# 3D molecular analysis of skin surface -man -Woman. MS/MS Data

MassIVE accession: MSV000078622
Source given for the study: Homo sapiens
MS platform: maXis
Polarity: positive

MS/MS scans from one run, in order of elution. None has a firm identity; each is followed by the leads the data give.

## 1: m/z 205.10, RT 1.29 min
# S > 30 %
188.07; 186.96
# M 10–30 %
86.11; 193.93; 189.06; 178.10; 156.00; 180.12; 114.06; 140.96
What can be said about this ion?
Ion formula probably C11H13N2O2+. A better scan would help confirm this.

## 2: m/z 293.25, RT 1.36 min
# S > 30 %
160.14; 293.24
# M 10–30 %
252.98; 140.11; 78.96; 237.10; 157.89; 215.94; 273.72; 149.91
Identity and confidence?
Ion formula probably C14H33N2O4+.

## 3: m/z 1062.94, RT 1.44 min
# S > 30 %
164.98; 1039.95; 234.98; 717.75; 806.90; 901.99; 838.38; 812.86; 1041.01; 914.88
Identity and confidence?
Ion formula probably C69H124NO6+.

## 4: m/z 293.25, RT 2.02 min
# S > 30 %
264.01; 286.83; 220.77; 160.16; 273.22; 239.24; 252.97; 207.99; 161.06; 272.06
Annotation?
Ion formula probably C14H33N2O4+. A better scan would help confirm this.

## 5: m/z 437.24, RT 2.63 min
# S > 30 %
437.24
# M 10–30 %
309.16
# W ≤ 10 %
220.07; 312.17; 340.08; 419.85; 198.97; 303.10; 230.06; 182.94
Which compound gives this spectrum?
Ion formula probably C18H38NaO10+. This ion alone may not settle the call.

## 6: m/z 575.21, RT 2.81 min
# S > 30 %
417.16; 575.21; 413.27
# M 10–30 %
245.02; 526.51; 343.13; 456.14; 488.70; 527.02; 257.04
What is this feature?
Ion formula probably C31H32ClN4O5+. Confidence 0.69.
Candidates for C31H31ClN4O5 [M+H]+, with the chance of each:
  46% Lotiglipron, CC1(c2ccc(Cl)cn2)Oc2cccc(C3CCN(Cc4nc5ccc(C(=O)O)cc5n4CC4CCO4)CC3)c2O1
  54% not listed

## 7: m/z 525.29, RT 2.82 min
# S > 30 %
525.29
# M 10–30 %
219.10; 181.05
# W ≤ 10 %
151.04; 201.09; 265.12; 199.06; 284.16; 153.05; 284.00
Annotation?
Ion formula probably C22H46NaO12+. This ion alone may not settle the call.

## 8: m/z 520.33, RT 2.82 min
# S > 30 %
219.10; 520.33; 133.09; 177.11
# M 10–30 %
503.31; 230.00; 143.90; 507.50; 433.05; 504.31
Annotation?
Ion formula probably C22H50NO12+. This ion alone may not settle the call.

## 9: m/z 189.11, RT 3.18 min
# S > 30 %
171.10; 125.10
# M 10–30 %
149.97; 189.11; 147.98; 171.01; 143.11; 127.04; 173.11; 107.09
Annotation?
The ion is C9H17O4+.

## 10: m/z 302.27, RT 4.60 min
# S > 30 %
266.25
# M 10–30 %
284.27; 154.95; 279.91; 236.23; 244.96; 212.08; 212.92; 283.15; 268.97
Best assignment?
Ion formula probably C17H36NO3+.

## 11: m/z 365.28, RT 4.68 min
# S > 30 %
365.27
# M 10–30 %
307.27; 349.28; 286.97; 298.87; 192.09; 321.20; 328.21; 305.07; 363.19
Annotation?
Ion formula probably C19H38N2NaO3+. A better scan would help confirm this.

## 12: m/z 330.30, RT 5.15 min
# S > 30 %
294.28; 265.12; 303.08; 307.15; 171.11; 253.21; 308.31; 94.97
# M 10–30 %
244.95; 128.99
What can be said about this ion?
Ion formula probably C19H40NO3+. A better scan would help confirm this.

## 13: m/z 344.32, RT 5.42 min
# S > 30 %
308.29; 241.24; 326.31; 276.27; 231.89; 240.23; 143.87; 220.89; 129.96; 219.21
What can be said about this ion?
Ion formula probably C20H42NO3+.

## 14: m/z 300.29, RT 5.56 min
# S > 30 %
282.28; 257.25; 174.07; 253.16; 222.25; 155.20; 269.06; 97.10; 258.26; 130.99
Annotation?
Ion formula probably C18H38NO2+.

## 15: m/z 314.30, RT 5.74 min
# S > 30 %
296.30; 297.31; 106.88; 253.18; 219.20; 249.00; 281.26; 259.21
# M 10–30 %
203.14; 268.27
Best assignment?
Ion formula probably C19H40NO2+. A better scan would help confirm this.

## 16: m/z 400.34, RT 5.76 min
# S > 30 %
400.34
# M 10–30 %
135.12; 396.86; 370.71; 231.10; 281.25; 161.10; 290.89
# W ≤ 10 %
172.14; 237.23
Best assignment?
Ion formula probably C23H46NO4+. A better scan would help confirm this.

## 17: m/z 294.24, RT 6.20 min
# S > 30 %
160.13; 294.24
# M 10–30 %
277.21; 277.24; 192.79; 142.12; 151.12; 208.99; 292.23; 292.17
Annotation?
Ion formula probably C16H33NNaO2+. This ion alone may not settle the call.

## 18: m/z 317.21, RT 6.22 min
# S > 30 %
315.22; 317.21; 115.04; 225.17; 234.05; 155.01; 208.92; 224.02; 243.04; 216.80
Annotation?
Ion formula probably C18H30NaO3+. This ion alone may not settle the call.

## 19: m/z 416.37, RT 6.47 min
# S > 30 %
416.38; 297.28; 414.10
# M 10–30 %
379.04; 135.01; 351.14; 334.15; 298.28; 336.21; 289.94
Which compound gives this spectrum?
Ion formula probably C24H50NO4+.

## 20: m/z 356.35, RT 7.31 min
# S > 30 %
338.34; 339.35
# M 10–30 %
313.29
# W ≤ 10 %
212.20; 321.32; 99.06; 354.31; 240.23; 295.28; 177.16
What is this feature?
Ion formula probably C22H46NO2+. Confidence 0.87.

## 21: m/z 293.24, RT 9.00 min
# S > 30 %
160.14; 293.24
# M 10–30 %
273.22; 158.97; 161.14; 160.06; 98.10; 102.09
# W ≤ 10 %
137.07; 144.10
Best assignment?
Ion formula probably C14H33N2O4+.

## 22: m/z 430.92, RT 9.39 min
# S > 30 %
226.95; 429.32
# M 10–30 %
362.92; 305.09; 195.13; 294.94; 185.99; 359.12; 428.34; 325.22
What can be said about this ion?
Likely inorganic or metal-containing ion. A better scan would help confirm this. Confidence 0.72.

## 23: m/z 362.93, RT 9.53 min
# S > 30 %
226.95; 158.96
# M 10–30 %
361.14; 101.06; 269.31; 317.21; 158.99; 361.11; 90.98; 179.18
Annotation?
Likely inorganic or metal-containing ion. A better scan would help confirm this. Confidence 0.68.

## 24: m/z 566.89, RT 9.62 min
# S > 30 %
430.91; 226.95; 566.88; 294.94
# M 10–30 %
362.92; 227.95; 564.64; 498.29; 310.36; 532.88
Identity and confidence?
Likely inorganic or metal-containing ion. A better scan would help confirm this. Confidence 0.73.

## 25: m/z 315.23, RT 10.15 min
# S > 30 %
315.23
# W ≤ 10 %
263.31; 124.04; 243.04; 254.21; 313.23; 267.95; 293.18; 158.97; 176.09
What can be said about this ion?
Ion formula probably C14H32N2NaO4+. This ion alone may not settle the call.
